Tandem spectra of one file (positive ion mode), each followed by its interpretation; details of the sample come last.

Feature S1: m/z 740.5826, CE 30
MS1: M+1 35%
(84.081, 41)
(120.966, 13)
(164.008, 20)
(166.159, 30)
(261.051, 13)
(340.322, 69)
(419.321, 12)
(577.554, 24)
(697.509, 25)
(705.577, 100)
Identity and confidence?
By mass alone: 166.159 C11H20N+, 84.081 C5H10N+. RT = 16.3 min

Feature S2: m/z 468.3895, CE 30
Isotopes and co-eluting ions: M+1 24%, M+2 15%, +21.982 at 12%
(88.112, 91)
(89.060, 100)
(133.086, 92)
(147.871, 39)
(283.175, 58) C12H27O7+
Best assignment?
Tentative composition C24H54NO7+. RT = 16.3 min

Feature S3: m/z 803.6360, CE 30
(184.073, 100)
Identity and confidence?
Likely the lipid PC 37:1 (C45H88NO8P, [M+H]+). The selected precursor is its M+1 isotope peak. The spectrum may be mixed. RT = 16.3 min

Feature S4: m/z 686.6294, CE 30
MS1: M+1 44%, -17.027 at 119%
(83.049, 17) C5H7O+
(85.065, 11) C5H9O+
(95.049, 10) C6H7O+
(113.059, 100) C6H9O2+
(173.081, 46) C8H13O4+
Which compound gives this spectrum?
Tentative composition C41H84NO6+. This scan alone may not settle the call. RT = 16.3 min

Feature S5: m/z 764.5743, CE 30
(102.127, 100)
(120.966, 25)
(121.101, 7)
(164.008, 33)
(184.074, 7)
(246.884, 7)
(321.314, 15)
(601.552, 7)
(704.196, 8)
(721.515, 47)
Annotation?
By mass alone: 121.101 C9H13+, 102.127 C6H16N+. The spectrum may be mixed. RT = 16.3 min

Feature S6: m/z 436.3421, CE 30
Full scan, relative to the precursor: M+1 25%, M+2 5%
(57.070, 13) C4H9+
(71.085, 15) C5H11+
(149.023, 100) C8H5O3+
(167.034, 24) C8H7O4+
Which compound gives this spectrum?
Ion C26H46NO4+, likely [M+NH4]+ of C26H42O4; structure open. Likely class: Benzene and substituted derivatives. RT = 16.3 min.
Structure candidates for C26H42O4 [M+NH4]+, most likely first: Dinonyl phthalate, CCCCCCCCCOC(=O)c1ccccc1C(=O)OCCCCCCCCC: 0.11; Octyl decyl phthalate, CCCCCCCCCCOC(=O)c1ccccc1C(=O)OCCCCCCCC: 0.05; 1-O-heptyl 2-O-undecyl benzene-1,2-dicarboxylate, CCCCCCCCCCCOC(=O)c1ccccc1C(=O)OCCCCCCC: 0.04; bis(2-ethylheptyl) benzene-1,2-dicarboxylate, CCCCCC(CC)COC(=O)c1ccccc1C(=O)OCC(CC)CCCCC: 0.03; other: 0.77

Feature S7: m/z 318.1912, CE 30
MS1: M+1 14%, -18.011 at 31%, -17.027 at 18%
(62.934, 44)
(97.065, 65) C6H9O+
(99.044, 100) C5H7O2+
(146.070, 53)
What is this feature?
Ion formula C15H28NO6+; adduct and structure open. This scan alone may not settle the call. RT = 16.3 min

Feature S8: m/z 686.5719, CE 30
(83.049, 18) C5H7O+
(85.065, 15) C5H9O+
(95.049, 8) C6H7O+
(113.059, 100) C6H9O2+
(170.116, 6)
(173.064, 10)
(173.080, 43) C8H13O4+
(189.123, 6)
(245.000, 7)
(357.025, 7)
Annotation?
Tentative composition C43H76NO5+. The spectrum may be mixed. RT = 16.3 min

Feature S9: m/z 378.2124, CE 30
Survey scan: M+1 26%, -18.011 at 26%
(64.048, 55)
(97.065, 66) C6H9O+
(99.044, 100) C5H7O2+
(123.080, 46) C8H11O+
(240.142, 56)
Best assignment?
Ion formula C17H32NO8+; adduct and structure open. This scan alone may not settle the call. RT = 16.3 min.
Structure candidates for C17H28O8 [M+NH4]+, most likely first: C(OCC(COCC1CO1)(COCC1CO1)COCC1CO1)C1CO1: 0.20; other: 0.80

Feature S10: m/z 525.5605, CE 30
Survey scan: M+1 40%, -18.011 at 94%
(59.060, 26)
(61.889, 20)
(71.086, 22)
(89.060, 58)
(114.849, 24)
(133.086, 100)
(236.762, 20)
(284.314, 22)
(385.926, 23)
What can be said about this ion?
By mass alone: 133.086 C6H13O3+, 89.060 C4H9O2+, 71.086 C5H11+, 59.060 C2H7N2+. RT = 16.3 min

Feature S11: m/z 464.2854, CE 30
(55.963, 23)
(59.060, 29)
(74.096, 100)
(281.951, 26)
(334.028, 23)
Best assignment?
Tentative composition C22H42NO9+. This ion alone may not settle the call. Some main peaks are unassigned, so the spectrum may be mixed. The spectrum may be mixed. RT = 16.3 min

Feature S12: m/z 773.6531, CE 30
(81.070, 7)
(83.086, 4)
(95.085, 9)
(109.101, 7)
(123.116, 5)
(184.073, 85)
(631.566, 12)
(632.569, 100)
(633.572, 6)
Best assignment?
Ion formula C44H90N2O6P+; adduct and structure open. The spectrum may be mixed. RT = 16.3 min

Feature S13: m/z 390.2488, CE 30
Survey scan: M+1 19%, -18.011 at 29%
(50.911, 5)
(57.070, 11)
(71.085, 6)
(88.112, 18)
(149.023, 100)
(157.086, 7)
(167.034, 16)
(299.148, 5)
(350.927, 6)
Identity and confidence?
By mass alone: 157.086 C8H13O3+, 88.112 C5H14N+, 71.085 C5H11+, 57.070 C4H9+. RT = 16.3 min

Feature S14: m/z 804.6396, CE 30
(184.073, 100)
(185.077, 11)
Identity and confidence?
Tentative composition C45H89NO8P+. The selected precursor is its M+2 isotope peak. The spectrum may be mixed. RT = 16.3 min

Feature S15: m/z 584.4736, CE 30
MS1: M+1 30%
(89.060, 100) C4H9O2+
(133.086, 91) C6H13O3+
(461.458, 27)
(545.179, 25)
Which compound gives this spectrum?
Ion C30H66NO9+, likely [M+NH4]+ of C30H62O9; structure open. RT = 16.3 min.
Structure candidates for C30H62O9 [M+NH4]+, most likely first: CCCCCCCCCCCCCCOCCOCCOCCOCCOCCOCCOCCOCCO: 0.30; other: 0.70

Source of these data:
Acquired on: Thermo Orbitrap ID-X Tribrid
Sample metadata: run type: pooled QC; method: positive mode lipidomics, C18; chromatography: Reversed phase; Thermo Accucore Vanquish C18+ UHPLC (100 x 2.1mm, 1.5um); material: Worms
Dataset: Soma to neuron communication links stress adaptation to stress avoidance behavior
